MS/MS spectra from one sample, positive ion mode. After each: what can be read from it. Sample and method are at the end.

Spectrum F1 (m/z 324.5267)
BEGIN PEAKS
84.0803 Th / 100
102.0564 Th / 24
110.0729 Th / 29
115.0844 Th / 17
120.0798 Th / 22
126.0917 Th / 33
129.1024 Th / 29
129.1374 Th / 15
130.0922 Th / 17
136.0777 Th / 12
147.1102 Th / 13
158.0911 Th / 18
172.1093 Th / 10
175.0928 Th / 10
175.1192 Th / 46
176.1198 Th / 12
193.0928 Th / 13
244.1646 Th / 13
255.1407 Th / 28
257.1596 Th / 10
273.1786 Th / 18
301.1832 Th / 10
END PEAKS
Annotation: Low-mass fragments fit 120.0798 C8H10N+, 84.0803 C5H10N+. No formula scored well. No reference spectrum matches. It comes off at 1.3 min.

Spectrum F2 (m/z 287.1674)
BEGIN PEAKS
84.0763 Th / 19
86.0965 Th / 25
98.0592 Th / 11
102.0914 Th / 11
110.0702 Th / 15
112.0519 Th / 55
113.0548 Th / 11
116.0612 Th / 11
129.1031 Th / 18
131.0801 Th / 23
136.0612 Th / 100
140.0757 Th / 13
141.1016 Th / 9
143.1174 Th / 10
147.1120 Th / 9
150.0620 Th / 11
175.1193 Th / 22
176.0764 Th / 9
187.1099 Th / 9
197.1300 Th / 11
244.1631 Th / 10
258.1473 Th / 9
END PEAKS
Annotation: Low-mass fragments fit 147.1120 C6H15N2O2+, 131.0801 C5H11N2O2+, 102.0914 C5H12NO+, 86.0965 C5H12N+. No formula scored well. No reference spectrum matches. It comes off at 1.7 min.

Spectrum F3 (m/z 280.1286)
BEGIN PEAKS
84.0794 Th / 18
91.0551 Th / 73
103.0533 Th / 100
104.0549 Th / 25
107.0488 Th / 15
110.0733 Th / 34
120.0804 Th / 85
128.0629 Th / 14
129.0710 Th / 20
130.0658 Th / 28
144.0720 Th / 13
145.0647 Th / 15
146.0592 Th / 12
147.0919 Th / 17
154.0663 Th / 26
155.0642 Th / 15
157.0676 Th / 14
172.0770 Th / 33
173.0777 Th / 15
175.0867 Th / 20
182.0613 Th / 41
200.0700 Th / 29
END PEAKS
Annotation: Low-mass fragments fit 120.0804 C8H10N+, 103.0533 C8H7+. No formula scored well. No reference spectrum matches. It comes off at 1.8 min.

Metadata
Species: Mus musculus
MS platform: maXis
This injection: health: healthy; background: antibiotic treated (ampicillin, vancomycin, neomycin, metronidazole); extract: methanol-water (7:3); method: C18 reverse phase, ESI positive, maXis Impact HD; treatment: vehicle gavage; material: duodenum
Project: Antibiotic Mice All Tissue
Keywords: Antibiotics, Bile Acids, Mice tissue
Repository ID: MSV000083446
